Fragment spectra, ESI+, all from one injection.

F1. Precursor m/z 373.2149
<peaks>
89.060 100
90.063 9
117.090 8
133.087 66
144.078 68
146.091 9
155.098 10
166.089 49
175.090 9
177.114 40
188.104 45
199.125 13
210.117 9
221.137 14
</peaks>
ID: Likely magnesium adduct ion: MgC11H33N4O8+. tR 3.2 min.

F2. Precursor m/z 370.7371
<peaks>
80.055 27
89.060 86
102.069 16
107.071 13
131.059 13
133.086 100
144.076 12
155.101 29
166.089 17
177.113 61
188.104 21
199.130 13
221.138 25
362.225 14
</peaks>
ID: Small ions: 133.086 C6H13O3+, 89.060 C4H9O2+. No confident formula. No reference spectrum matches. tR 3.2 min.

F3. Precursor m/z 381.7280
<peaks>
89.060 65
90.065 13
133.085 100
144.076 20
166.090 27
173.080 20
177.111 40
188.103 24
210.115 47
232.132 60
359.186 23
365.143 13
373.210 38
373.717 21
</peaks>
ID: Small ions: 89.060 C4H9O2+. No confident formula. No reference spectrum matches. tR 3.2 min.

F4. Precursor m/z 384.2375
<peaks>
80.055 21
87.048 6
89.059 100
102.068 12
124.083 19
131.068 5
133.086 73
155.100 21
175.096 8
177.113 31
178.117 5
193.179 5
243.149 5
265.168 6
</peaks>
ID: Ion formula probably C20H34NO6+. A better scan would help confirm this. tR 3.2 min.
Peak formulas, by exact mass: 177.113: C8H17O4+ | 175.096: C8H15O4+ | 133.086: C6H13O3+ | 89.059: C4H9O2+

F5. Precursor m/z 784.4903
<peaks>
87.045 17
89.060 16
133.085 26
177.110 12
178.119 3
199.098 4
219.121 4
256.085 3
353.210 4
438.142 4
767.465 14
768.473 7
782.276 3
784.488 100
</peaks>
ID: Ion formula probably C34H74NO18+. A better scan would help confirm this. tR 3.2 min.

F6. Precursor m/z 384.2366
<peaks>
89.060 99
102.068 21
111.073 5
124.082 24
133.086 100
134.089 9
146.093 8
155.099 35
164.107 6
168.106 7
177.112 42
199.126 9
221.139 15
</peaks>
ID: Ion formula probably C20H34NO6+. A better scan would help confirm this. tR 3.2 min.
Peak formulas, by exact mass: 221.139: C10H21O5+ loss of C10H13NO | 177.112: C8H17O4+ | 164.107: C10H14NO+ | 133.086: C6H13O3+ | 89.060: C4H9O2+

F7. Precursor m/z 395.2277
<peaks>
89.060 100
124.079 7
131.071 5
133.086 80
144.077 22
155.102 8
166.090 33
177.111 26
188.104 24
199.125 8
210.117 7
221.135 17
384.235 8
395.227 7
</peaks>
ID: Ion formula probably C18H35O9+. Another ion of the same compound would help confirm this. tR 3.2 min.
Peak formulas, by exact mass: 395.227: C18H35O9+ (precursor) | 133.086: C6H13O3+ | 131.071: C6H11O3+ | 89.060: C4H9O2+

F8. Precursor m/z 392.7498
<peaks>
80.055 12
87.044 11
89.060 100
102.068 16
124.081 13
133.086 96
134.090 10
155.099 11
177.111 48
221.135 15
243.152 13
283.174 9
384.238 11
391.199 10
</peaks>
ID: Small ions: 133.086 C6H13O3+, 89.060 C4H9O2+, 87.044 C4H7O2+. No confident formula. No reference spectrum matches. tR 3.2 min.

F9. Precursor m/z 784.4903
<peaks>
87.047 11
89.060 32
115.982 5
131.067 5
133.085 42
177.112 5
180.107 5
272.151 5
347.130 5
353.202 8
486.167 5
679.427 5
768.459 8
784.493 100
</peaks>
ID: Ion formula probably C34H74NO18+. tR 3.3 min.

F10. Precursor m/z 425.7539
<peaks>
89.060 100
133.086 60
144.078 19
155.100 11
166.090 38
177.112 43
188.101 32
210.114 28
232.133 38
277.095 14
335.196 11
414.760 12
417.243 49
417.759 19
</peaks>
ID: Small ions: 133.086 C6H13O3+, 89.060 C4H9O2+. No confident formula. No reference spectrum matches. tR 3.3 min.

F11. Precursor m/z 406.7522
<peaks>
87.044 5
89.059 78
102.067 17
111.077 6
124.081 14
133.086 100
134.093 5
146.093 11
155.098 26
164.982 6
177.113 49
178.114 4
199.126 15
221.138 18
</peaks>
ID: Small ions: 133.086 C6H13O3+, 87.044 C4H7O2+. No confident formula. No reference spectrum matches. tR 3.3 min.

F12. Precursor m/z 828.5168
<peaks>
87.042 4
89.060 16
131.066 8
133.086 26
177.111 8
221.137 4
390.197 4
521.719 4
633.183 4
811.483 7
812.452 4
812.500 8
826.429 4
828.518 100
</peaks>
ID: [M+NH4]+ of C36H74O19, probably OCCOCCOCCOCCOCCOCCOCCOCCOCCOCCOCCOCCOCCOCCOCCOCCOCCOCCO. tR 3.3 min.

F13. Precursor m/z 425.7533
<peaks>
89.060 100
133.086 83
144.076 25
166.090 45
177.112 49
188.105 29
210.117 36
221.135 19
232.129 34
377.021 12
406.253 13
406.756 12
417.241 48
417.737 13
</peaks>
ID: Small ions: 144.076 C5H10N3O2+, 133.086 C6H13O3+, 89.060 C4H9O2+. No confident formula. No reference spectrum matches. tR 3.3 min.

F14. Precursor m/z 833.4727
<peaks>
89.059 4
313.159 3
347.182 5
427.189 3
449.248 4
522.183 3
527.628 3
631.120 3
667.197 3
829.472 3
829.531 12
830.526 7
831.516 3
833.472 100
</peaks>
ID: Ion formula probably C36H74NaO19+. Another ion of the same compound would help confirm this. tR 3.3 min.

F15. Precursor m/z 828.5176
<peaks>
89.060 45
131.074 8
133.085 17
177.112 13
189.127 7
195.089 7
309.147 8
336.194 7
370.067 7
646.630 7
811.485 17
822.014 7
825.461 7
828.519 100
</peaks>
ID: Ion formula probably C36H78NO19+. A better scan would help confirm this. tR 3.3 min.

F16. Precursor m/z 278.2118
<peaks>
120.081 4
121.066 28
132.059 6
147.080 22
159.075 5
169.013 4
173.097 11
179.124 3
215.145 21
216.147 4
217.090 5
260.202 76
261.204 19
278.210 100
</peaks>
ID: [M+H]+ of C17H27NO2; best candidate, uncertain: Venlafaxine, COc1ccc(C(CN(C)C)C2(O)CCCCC2)cc1. A better scan would help confirm this. tR 3.3 min.
Structure candidates for C17H27NO2 [M+H]+, most likely first: 54% Venlafaxine, COc1ccc(C(CN(C)C)C2(O)CCCCC2)cc1 | 6% COc1cccc(C2(O)CCCCC2CCN(C)C)c1 | 40% other
Peak formulas, by exact mass: 278.210: C17H28NO2+ (precursor) | 260.202: C17H26NO+ loss of H2O | 147.080: C10H11O+ loss of C7H17NO | 121.066: C8H9O+ loss of C9H19NO | 120.081: C8H10N+ loss of C9H18O2

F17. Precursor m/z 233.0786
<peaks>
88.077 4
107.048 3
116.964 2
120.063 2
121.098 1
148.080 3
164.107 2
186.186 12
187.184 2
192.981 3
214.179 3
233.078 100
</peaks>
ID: Ion formula probably C11H14NaO4+. A better scan would help confirm this. tR 3.3 min.

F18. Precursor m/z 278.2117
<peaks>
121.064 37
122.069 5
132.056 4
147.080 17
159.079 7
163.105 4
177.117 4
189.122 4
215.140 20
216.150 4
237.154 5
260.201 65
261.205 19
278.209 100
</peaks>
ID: Losses from the precursor: H2O to 260.201. No confident formula. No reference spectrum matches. tR 3.3 min.

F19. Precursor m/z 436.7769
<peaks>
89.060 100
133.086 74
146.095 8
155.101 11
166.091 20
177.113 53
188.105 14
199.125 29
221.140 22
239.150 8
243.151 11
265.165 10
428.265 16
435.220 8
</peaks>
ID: Small ions: 133.086 C6H13O3+, 89.060 C4H9O2+. No confident formula. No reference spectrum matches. tR 3.4 min.

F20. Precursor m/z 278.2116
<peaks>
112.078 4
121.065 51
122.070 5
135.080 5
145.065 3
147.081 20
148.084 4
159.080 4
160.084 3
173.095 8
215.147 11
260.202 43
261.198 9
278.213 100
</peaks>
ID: [M+H]+ of C17H27NO2; best candidate, uncertain: Venlafaxine, COc1ccc(C(CN(C)C)C2(O)CCCCC2)cc1. A better scan would help confirm this. tR 3.4 min.
Structure candidates for C17H27NO2 [M+H]+, most likely first: 54% Venlafaxine, COc1ccc(C(CN(C)C)C2(O)CCCCC2)cc1 | 6% COc1cccc(C2(O)CCCCC2CCN(C)C)c1 | 40% other
Peak formulas, by exact mass: 278.213: C17H28NO2+ (precursor) | 260.202: C17H26NO+ loss of H2O | 147.081: C10H11O+ loss of C7H17NO | 145.065: C10H9O+ loss of C7H19NO | 135.080: C9H11O+ loss of C8H17NO | 121.065: C8H9O+ loss of C9H19NO

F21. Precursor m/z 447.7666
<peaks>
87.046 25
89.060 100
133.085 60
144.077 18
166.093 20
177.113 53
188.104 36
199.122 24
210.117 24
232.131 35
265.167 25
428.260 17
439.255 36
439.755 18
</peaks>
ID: Small ions: 144.077 C5H10N3O2+, 89.060 C4H9O2+. No confident formula. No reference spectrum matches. tR 3.4 min.

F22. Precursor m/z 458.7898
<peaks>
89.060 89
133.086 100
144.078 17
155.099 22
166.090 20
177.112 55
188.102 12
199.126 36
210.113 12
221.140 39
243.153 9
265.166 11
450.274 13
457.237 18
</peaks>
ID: Small ions: 133.086 C6H13O3+, 89.060 C4H9O2+. No confident formula. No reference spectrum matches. tR 3.4 min.

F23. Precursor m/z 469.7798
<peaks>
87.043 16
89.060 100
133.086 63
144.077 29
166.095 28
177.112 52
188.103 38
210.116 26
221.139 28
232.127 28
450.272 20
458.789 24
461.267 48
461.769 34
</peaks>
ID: Small ions: 144.077 C5H10N3O2+, 89.060 C4H9O2+. No confident formula. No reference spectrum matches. tR 3.4 min.

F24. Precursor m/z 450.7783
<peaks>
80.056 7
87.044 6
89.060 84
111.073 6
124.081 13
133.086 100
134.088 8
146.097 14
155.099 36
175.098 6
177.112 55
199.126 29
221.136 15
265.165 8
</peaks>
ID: Small ions: 146.097 C10H12N+, 133.086 C6H13O3+, 89.060 C4H9O2+, 87.044 C4H7O2+. No confident formula. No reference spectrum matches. tR 3.4 min.

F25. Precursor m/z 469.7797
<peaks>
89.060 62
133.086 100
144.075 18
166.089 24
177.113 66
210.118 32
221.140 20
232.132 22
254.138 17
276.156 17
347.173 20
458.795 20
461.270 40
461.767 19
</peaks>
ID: Small ions: 89.060 C4H9O2+. No confident formula. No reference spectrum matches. tR 3.4 min.

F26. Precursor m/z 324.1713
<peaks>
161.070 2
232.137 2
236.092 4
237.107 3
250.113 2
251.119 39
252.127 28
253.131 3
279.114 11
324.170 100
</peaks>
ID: [M+H]+ of C19H21N3O2; a weak lead is COc1ccc(-c2nc3ccc(C)cn3c2CC(=O)N(C)C)cc1 or something close to it. tR 3.4 min.

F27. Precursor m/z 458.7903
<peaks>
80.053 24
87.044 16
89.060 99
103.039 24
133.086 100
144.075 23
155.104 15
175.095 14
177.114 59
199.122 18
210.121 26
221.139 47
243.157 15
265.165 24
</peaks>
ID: Small ions: 133.086 C6H13O3+, 103.039 C4H7O3+, 89.060 C4H9O2+, 87.044 C4H7O2+. No confident formula. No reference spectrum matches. tR 3.4 min.

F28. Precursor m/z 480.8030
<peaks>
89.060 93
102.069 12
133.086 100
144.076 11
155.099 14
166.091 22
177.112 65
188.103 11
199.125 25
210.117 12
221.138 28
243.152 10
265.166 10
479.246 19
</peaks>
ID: Small ions: 133.086 C6H13O3+, 89.060 C4H9O2+. No confident formula. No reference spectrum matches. tR 3.4 min.

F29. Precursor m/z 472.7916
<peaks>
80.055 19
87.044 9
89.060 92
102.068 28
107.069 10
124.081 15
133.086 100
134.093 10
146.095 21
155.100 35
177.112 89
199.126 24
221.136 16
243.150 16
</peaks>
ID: Small ions: 133.086 C6H13O3+, 89.060 C4H9O2+, 87.044 C4H7O2+. No confident formula. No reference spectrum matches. tR 3.4 min.

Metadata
Sample origin: Homo sapiens
MS platform: maXis
Preparation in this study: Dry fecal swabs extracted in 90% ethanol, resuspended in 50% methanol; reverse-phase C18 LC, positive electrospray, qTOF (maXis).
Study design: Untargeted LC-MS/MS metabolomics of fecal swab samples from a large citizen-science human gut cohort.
Run details: material: feces; extract: 90% ethanol, resuspended in 50% methanol; clinical group: unhealthy (not otherwise specified)
Project: AmericanGut3K dataset
